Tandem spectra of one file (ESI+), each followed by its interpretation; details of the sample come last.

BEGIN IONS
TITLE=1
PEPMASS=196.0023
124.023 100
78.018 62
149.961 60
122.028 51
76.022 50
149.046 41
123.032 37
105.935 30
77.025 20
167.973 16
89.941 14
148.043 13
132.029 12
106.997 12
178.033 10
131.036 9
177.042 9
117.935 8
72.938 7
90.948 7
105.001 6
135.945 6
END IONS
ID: Likely inorganic or metal-containing ion. A better scan would help confirm this. Retention 3.1 min. Energy setting: 30.

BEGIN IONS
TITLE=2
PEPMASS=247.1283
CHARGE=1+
86.097 100 C5H12N+
69.071 4 C5H9+
87.101 2
197.152 2
END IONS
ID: Likely formula C10H18N2O5 ([M+H]+, ion C10H19N2O5+). Class: Carboxylic acids and derivatives. Retention 3.1 min. Energy setting: 30.
Candidates for C10H18N2O5 [M+H]+, with the chance of each: Ile-Asp, CCC(C)C(N)C(=O)NC(CC(=O)O)C(=O)O, p=0.28; Leu-Asp, CC(C)CC(N)C(=O)NC(CC(=O)O)C(=O)O, p=0.07; beta-Aspartylleucine, CC(C)CC(NC(=O)CC(N)C(=O)O)C(=O)O, p=0.06; something else, p=0.59

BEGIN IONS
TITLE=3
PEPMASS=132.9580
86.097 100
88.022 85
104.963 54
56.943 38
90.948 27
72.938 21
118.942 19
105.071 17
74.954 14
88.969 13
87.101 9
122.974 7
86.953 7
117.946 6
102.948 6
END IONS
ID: Likely inorganic or metal-containing ion. The spectrum may be mixed. Retention 3.2 min. Energy setting: 30.

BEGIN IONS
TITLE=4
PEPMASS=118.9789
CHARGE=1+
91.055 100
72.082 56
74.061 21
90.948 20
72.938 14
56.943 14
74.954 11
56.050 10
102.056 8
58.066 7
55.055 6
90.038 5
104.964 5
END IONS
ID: Likely inorganic or metal-containing ion. A better scan would help confirm this. Retention 3.2 min. Energy setting: 30.

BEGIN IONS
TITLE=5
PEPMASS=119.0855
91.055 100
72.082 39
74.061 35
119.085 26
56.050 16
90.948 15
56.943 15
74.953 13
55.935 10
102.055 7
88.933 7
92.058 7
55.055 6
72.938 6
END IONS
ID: Ion formula C9H11+; adduct and structure open. May be an in-source fragment. The spectrum may be mixed. Retention 3.2 min. Energy setting: 30.

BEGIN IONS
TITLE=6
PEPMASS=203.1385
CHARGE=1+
86.097 100 C5H12N+
203.142 5 C9H19N2O3+ precursor
161.096 5
138.056 2
END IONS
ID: Likely formula C9H18N2O3 ([M+H]+, ion C9H19N2O3+). Class: Carboxylic acids and derivatives. Retention 3.2 min. Energy setting: 30.

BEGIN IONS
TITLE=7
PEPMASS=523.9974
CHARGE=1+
152.057 100 C5H6N5O+
97.029 9 C5H5O2+
69.930 3
END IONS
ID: Likely Guanosine triphosphate, Nc1nc2c(ncn2C2OC(COP(=O)(O)OP(=O)(O)OP(=O)(O)O)C(O)C2O)c(=O)[nH]1 or a close isomer (C10H16N5O14P3, [M+H]+). Class: Purine nucleotides. Retention 3.2 min. Energy setting: 30.
Candidates for C10H16N5O14P3 [M+H]+, with the chance of each: Guanosine triphosphate, Nc1nc2c(ncn2C2OC(COP(=O)(O)OP(=O)(O)OP(=O)(O)O)C(O)C2O)c(=O)[nH]1, p=0.34; 8-hydroxy-ATP, Nc1ncnc2c1nc(O)n2C1OC(COP(=O)(O)OP(=O)(O)OP(=O)(O)O)C(O)C1O, p=0.07; Nc1ncnc2c1N1OC1N2C1OC(COP(=O)(O)OP(=O)(O)OP(=O)(O)O)C(O)C1O, p=0.06; N=c1nc(O)c2ncn(C3OC(COP(=O)(O)OP(=O)(O)O)C(OP(=O)(O)O)C3O)c2[nH]1, p=0.04; something else, p=0.49

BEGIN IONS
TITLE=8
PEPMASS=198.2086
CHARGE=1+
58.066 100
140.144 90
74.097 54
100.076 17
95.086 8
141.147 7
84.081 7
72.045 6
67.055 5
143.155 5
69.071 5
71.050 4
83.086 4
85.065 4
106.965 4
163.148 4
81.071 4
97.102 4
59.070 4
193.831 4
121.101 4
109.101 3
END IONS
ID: Fragments with one fitting formula: 143.155 C8H19N2+, 140.144 C9H18N+. Retention 3.2 min. Energy setting: 30.

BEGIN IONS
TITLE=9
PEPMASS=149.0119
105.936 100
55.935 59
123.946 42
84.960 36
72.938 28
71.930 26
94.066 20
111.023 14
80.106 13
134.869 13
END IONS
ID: Likely inorganic or metal-containing ion. Retention 3.2 min. Energy setting: 30.

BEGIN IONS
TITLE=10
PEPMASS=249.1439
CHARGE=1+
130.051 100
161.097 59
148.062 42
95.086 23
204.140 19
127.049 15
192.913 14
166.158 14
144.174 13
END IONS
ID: Fragments with one fitting formula: 130.051 C5H8NO3+, 95.086 C7H11+. Retention 3.3 min. Energy setting: 30.

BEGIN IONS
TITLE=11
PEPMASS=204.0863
86.097 100 C5H12N+
130.049 95 C5H8NO3+ loss of C3H6O2
148.060 40
84.045 18 C4H6NO+
102.055 16 C4H8NO2+
87.100 8
158.081 5 C7H12NO3+ loss of CH2O2
57.035 4 C3H5O+
126.055 4 C6H8NO2+ loss of C2H6O3
138.055 4
186.075 3
128.951 3
131.054 3
144.066 2
161.097 2
129.139 2
END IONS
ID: [M+H]+ of C8H13NO5; best candidate, uncertain: 2-(propanoylamino)pentanedioic acid, CCC(=O)NC(CCC(=O)O)C(=O)O. Class: Carboxylic acids and derivatives. A better scan would help confirm this. Retention 3.3 min. Energy setting: 30.
Candidates for C8H13NO5 [M+H]+, with the chance of each: 2-(propanoylamino)pentanedioic acid, CCC(=O)NC(CCC(=O)O)C(=O)O, p=0.55; 2-amino-3-(2-oxobutanoyloxy)butanoic acid, CCC(=O)C(=O)OC(C)C(N)C(=O)O, p=0.04; something else, p=0.41

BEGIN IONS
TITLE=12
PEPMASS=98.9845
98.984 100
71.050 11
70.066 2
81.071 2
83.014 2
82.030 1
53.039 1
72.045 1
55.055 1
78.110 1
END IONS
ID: No annotation. Retention 3.3 min. Energy setting: 30.

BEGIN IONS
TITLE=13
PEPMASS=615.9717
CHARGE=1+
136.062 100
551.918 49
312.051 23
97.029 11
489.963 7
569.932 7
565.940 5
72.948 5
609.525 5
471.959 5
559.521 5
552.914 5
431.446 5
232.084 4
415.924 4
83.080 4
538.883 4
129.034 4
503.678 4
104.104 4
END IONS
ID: Fragments with one fitting formula: 136.062 C5H6N5+, 97.029 C5H5O2+. Retention 3.3 min. Energy setting: 30.

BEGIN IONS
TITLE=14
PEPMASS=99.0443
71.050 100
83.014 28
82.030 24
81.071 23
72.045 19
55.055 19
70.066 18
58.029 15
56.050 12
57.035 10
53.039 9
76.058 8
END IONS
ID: Neutral losses: CO to 71.050, CO2 to 55.055. Fragments with one fitting formula: 83.014 C4H3O2+, 71.050 C4H7O+, 58.029 C2H4NO+. Retention 3.3 min. Energy setting: 30.

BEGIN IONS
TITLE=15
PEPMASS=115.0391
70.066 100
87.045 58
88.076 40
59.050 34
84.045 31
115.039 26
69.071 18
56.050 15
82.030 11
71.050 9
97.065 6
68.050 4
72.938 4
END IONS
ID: Neutral losses: CO to 87.045. Fragments with one fitting formula: 87.045 C4H7O2+, 71.050 C4H7O+. Retention 3.3 min. Energy setting: 30.

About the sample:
Species: Homo sapiens
Acquired on: Agilent 6545 QTOF
Preparation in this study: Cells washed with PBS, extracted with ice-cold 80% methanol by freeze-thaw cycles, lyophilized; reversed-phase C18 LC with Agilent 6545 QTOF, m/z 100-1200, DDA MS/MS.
Extract: 80% methanol
Material: breast cancer cells
Strain: MDA-MB-231
Genotype: control (empty vector)
Sample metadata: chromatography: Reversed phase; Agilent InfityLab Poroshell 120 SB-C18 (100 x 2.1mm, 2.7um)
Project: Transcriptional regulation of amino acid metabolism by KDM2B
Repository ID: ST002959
